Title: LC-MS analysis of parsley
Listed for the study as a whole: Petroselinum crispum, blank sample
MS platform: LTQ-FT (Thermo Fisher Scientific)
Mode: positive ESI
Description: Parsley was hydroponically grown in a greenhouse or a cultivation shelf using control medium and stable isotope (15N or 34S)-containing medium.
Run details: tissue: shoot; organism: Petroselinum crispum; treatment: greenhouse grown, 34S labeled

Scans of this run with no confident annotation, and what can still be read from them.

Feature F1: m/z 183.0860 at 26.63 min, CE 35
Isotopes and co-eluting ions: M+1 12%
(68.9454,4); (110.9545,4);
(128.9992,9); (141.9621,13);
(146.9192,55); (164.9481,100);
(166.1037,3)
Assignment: Composition C6H15O6+; not identified further. This scan alone may not settle the call. Much of the strong signal is not assigned to this ion.

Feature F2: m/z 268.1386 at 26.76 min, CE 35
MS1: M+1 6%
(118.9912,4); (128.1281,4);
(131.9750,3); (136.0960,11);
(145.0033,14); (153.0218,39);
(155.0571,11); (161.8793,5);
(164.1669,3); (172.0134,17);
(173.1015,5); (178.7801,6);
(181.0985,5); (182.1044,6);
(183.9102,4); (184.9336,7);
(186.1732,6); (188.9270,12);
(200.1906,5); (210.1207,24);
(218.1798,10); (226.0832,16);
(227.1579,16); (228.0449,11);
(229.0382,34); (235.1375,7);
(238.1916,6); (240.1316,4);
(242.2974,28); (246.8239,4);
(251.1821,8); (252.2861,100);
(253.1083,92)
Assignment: Neutral losses: C5H8O4 to 136.0960. Ion formula probably C10H22NO7+. This scan alone may not settle the call. Much of the strong signal is not assigned to this ion.

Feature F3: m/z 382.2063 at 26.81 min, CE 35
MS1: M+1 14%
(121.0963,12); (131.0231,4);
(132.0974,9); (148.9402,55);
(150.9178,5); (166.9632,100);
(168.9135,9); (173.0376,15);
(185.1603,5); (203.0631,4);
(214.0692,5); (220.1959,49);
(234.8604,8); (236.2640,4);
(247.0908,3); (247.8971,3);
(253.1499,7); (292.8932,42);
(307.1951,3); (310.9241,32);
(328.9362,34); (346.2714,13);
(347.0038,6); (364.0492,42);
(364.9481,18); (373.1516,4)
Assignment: Ion formula probably C16H32NO9+. This scan alone may not settle the call. Much of the strong signal is not assigned to this ion.

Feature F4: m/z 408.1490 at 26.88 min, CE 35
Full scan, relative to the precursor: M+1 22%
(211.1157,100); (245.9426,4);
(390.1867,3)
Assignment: Formula: undetermined. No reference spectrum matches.

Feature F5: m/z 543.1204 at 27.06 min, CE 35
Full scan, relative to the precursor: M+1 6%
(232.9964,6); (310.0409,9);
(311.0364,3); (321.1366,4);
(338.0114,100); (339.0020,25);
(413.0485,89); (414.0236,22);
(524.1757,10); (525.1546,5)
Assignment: Formula: undetermined. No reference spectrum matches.

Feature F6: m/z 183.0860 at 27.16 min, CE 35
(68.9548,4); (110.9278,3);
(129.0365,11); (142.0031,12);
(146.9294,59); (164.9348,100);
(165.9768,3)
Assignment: Ion formula probably C6H15O6+. This scan alone may not settle the call. Much of the strong signal is not assigned to this ion.

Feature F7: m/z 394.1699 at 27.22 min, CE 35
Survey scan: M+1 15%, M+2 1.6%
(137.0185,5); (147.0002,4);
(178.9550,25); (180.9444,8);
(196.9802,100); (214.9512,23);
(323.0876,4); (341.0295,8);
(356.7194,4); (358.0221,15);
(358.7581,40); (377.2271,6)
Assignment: Ion formula probably C16H28NO10+. Much of the strong signal is not assigned to this ion.

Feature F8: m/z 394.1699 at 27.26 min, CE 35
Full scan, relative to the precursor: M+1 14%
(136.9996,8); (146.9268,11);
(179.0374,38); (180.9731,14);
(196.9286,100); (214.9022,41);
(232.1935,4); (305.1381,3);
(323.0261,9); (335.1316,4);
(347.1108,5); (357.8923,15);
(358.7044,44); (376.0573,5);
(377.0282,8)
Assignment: Composition C16H28NO10+; not identified further. This scan alone may not settle the call. Much of the strong signal is not assigned to this ion.

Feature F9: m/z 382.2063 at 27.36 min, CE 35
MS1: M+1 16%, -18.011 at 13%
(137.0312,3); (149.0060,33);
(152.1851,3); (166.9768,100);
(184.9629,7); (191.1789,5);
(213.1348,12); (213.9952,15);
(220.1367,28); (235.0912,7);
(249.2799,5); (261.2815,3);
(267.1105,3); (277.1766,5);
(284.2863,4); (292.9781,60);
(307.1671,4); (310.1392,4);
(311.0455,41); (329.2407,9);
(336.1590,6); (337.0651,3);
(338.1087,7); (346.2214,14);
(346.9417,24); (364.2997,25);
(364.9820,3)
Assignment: Composition C16H32NO9+; not identified further. This scan alone may not settle the call. Much of the strong signal is not assigned to this ion.

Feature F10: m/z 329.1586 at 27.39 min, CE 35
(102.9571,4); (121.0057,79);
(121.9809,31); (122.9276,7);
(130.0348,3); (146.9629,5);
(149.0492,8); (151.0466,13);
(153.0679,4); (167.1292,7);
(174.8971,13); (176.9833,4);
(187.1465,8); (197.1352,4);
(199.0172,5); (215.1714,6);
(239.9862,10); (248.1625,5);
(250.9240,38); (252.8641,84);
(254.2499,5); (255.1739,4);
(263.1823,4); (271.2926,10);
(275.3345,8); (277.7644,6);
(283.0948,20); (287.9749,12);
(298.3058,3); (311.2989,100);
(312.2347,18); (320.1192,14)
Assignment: Ion formula probably C16H25O7+. May be an in-source fragment. Much of the strong signal is not assigned to this ion.

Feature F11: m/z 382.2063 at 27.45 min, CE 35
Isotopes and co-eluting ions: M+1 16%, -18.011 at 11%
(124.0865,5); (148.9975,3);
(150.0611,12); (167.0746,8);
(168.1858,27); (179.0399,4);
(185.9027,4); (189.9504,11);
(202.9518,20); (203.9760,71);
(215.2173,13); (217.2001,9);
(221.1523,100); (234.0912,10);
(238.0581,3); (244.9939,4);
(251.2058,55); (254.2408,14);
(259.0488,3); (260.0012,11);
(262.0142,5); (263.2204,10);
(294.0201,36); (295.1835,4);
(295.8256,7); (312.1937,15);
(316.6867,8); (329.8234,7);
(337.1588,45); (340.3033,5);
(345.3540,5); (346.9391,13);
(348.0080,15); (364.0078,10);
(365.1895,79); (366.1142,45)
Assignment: Composition C16H32NO9+; not identified further. This scan alone may not settle the call. Much of the strong signal is not assigned to this ion.

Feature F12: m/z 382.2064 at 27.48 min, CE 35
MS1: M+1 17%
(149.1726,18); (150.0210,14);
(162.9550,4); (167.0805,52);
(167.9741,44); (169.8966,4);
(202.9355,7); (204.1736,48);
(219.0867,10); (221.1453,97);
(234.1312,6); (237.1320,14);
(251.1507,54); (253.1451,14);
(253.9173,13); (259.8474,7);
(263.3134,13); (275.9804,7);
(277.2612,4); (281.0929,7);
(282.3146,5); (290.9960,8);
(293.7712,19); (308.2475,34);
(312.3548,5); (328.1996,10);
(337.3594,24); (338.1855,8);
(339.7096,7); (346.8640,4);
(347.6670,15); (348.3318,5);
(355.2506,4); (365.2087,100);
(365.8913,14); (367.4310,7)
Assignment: Composition C16H32NO9+; not identified further. This scan alone may not settle the call. Much of the strong signal is not assigned to this ion.

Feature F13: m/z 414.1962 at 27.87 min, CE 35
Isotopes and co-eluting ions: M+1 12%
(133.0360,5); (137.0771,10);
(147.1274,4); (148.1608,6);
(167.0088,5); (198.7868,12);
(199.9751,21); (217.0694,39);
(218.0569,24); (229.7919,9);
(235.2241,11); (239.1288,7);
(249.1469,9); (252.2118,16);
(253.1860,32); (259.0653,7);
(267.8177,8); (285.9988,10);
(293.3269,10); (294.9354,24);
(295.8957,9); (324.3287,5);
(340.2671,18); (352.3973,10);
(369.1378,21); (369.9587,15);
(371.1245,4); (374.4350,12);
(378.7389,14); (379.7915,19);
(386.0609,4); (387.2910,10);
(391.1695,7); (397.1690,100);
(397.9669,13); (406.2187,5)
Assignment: Neutral losses: NH3 to 397.1690, C2H7N to 369.1378. Formula: undetermined. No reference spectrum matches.

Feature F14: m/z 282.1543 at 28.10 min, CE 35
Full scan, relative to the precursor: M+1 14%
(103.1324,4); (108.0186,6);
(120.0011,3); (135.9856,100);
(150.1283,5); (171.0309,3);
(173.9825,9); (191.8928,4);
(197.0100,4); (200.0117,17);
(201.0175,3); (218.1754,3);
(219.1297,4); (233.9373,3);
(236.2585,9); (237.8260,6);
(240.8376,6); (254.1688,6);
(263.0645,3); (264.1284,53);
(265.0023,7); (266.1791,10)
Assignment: Formula: undetermined. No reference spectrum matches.

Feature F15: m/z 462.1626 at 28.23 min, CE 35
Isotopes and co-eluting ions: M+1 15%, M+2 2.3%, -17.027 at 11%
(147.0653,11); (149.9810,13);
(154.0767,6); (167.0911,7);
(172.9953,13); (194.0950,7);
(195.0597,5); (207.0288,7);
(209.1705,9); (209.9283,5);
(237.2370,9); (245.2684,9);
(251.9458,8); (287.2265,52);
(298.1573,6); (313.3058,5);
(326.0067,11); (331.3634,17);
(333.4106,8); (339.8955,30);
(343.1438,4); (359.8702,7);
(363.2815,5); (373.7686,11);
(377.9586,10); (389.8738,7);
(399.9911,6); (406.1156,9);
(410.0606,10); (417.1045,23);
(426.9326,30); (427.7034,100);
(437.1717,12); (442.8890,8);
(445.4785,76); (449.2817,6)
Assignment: Neutral losses: C2H7N to 417.1045. Formula: undetermined. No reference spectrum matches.

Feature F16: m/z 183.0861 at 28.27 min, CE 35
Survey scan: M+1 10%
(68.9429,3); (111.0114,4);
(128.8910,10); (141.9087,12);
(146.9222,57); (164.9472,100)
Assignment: Composition C6H15O6+; not identified further. This scan alone may not settle the call. Much of the strong signal is not assigned to this ion.
